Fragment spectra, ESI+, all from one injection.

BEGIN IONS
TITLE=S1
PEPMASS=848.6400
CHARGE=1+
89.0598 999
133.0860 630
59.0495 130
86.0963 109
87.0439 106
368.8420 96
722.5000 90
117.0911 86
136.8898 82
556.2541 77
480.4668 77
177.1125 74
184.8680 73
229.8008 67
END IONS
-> Fragments with one fitting formula: 133.0860 C6H13O3+, 117.0911 C6H13O2+, 89.0598 C4H9O2+, 87.0439 C4H7O2+, 86.0963 C5H12N+, 59.0495 C3H7O+. Possible markers: 133.0860 (polyethylene glycol unit), 89.0598 (polyethylene glycol unit). RT 7.4 min.

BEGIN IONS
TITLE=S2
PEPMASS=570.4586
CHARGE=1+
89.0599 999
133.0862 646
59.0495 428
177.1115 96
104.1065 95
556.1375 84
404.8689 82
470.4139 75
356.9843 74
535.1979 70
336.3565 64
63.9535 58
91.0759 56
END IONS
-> Ion formula probably C29H64NO9+. RT 7.7 min.
Annotated peaks: 59.0495: C3H7O+; 89.0599: C4H9O2+; 91.0759: C4H11O2+; 133.0862: C6H13O3+; 177.1115: C8H17O4+
Structure candidates for C29H60O9 [M+NH4]+, most likely first: CCCCCCCCCCCCCOCCOCCOCCOCCOCCOCCOCCOCCO, p=0.08; CCCCCCCCCCCCOCC(C)OCCOCCOCCOCCOCCOCCOCCO, p=0.04; none of these, p=0.88

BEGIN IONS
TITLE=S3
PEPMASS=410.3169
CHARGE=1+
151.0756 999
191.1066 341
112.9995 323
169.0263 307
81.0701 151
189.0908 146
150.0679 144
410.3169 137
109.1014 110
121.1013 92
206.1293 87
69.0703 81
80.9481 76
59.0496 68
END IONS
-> Fragments with one fitting formula: 151.0756 C9H11O2+, 121.1013 C9H13+, 109.1014 C8H13+, 81.0701 C6H9+, 69.0703 C5H9+, 59.0496 C3H7O+. RT 9.0 min.

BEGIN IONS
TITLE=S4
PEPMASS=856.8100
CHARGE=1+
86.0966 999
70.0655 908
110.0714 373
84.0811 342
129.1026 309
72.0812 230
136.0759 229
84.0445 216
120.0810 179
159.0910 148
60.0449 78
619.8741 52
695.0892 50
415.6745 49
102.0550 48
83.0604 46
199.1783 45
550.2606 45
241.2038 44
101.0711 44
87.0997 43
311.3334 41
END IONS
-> Fragments with one fitting formula: 136.0759 C8H10NO+, 120.0810 C8H10N+, 110.0714 C5H8N3+, 86.0966 C5H12N+, 84.0811 C5H10N+, 84.0445 C4H6NO+, 72.0812 C4H10N+, 70.0655 C4H8N+, 60.0449 C2H6NO+. Possible markers: 136.0759 (tyrosine immonium), 120.0810 (phenylalanine immonium), 110.0714 (histidine immonium). RT 11.9 min.

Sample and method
Species: Mus musculus
Instrument: Q Exactive
Study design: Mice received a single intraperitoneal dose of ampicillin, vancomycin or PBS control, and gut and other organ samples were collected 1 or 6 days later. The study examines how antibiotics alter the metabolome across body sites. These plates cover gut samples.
Material: caecum
Extract: methanol-water (1:1)
Method: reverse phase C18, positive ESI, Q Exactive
Project: ABX 3D Mouse Plates 1-16
